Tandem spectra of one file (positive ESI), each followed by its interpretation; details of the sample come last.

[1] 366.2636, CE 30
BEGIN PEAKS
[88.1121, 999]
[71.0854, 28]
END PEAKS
The ion is C21H36NO4+. RT = 647 s.
Peaks:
88.1121 C5H14N+

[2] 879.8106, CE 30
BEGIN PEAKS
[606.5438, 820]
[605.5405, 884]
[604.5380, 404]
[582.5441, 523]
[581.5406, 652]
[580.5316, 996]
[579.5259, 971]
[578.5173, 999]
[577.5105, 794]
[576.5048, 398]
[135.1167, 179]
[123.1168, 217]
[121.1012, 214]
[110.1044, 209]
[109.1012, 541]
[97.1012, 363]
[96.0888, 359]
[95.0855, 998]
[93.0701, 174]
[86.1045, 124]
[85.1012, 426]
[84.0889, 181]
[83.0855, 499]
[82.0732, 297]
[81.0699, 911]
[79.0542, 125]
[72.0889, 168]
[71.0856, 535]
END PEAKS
Small ions: 135.1167 C10H15+, 123.1168 C9H15+, 121.1012 C9H13+, 109.1012 C8H13+, 97.1012 C7H13+, 95.0855 C7H11+, 93.0701 C7H9+, 85.1012 C6H13+, 83.0855 C6H11+, 81.0699 C6H9+, 79.0542 C6H7+, 71.0856 C5H11+. RT = 648 s

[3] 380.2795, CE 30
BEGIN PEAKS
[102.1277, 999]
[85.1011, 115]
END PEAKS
Tentative composition C22H38NO4+. RT = 661 s.
Peaks:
102.1277 C6H16N+
85.1011 C6H13+

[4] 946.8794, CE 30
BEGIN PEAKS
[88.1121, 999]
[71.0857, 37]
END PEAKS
Tentative composition C60H116NO6+. RT = 649 s

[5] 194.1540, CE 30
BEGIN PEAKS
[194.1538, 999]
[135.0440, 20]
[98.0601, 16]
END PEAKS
Tentative composition C12H20NO+. RT = 660 s

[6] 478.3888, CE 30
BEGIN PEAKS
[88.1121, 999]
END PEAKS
Tentative composition C29H52NO4+. Class: Steroids and steroid derivatives. This scan alone may not settle the call. RT = 658 s.
Peaks:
88.1121 C5H14N+

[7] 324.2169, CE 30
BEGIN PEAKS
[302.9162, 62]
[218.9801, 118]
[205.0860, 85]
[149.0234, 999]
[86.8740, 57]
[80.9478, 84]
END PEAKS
Ion C18H30NO4+, likely [M+NH4]+ of C18H26O4; structure open. RT = 662 s.
Peaks:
149.0234 C8H5O3+
Candidates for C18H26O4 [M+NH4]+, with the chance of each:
1-O-butyl 2-O-hexyl benzene-1,2-dicarboxylate, CCCCCCOC(=O)c1ccccc1C(=O)OCCCC (12%)
none of these (88%)

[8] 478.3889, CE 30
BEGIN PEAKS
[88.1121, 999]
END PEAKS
The ion is C29H52NO4+. This scan alone may not settle the call. RT = 651 s.
Peaks:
88.1121 C5H14N+

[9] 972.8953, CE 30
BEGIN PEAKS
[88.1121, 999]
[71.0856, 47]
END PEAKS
Tentative composition C62H118NO6+. RT = 650 s.
Peaks:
71.0856 C5H11+

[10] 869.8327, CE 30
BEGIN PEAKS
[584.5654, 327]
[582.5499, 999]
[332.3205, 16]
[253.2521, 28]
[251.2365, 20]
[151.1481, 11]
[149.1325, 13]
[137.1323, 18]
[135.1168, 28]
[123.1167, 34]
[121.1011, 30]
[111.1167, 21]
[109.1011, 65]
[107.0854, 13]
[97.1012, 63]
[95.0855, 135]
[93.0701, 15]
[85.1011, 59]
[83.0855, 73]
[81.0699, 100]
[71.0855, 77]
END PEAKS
Small ions: 109.1011 C8H13+, 97.1012 C7H13+, 95.0855 C7H11+, 85.1011 C6H13+, 83.0855 C6H11+, 81.0699 C6H9+, 71.0855 C5H11+. RT = 655 s

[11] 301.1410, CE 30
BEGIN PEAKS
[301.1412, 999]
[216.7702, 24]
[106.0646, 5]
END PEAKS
The ion is C16H22NaO4+. This ion alone may not settle the call. RT = 663 s

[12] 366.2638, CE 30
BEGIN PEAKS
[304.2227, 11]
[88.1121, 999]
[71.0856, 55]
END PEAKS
Tentative composition C21H36NO4+. RT = 663 s.
Peaks:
88.1121 C5H14N+
71.0856 C5H11+

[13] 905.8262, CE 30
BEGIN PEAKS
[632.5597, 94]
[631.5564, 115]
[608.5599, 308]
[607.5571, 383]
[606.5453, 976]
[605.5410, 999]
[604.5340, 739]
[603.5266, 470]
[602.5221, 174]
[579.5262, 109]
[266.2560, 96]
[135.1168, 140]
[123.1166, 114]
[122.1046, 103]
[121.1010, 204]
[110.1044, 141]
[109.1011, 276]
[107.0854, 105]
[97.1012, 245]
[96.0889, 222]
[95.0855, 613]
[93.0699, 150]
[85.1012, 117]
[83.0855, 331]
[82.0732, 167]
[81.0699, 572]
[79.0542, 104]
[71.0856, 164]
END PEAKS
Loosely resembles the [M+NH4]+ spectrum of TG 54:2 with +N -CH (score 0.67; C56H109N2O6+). Small ions: 135.1168 C10H15+, 123.1166 C9H15+, 121.1010 C9H13+, 109.1011 C8H13+, 107.0854 C8H11+, 97.1012 C7H13+, 95.0855 C7H11+, 93.0699 C7H9+, 85.1012 C6H13+, 83.0855 C6H11+, 81.0699 C6H9+, 79.0542 C6H7+, 71.0856 C5H11+. RT = 647 s

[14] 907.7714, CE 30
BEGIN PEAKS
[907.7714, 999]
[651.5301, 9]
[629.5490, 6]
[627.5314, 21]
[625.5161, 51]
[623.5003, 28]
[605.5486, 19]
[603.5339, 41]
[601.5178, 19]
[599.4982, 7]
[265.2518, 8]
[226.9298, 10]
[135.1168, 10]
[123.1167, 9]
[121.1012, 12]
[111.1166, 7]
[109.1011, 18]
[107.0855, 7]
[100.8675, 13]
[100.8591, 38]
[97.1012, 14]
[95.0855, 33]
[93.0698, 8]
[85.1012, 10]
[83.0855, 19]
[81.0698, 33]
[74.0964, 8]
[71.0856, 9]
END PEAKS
Ion C57H104NaO6+, likely [M+Na]+ of C57H104O6; structure open. Class: Glycerolipids. RT = 648 s.
Peaks:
907.7714 precursor
627.5314 C39H72NaO4+
625.5161 C39H70NaO4+
623.5003 C39H68NaO4+
265.2518 C18H33O+
135.1168 C10H15+
123.1167 C9H15+
121.1012 C9H13+
111.1166 C8H15+
109.1011 C8H13+
107.0855 C8H11+
97.1012 C7H13+
95.0855 C7H11+
93.0698 C7H9+
85.1012 C6H13+
83.0855 C6H11+
81.0698 C6H9+
71.0856 C5H11+

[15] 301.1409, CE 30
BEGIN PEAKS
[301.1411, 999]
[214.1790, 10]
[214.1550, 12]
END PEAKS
The ion is C16H22NaO4+. This ion alone may not settle the call. RT = 660 s

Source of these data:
Sample origin: Homo sapiens
Instrument: Thermo Q Exactive HF hybrid Orbitrap
Method: reversed phase C18, positive mode
Material: iPSC-derived cardiomyocytes
Time: 6 days
Mass range: lowmz
Genotype: HADHA knockout
Treatment: fatty acid supplementation
Dataset: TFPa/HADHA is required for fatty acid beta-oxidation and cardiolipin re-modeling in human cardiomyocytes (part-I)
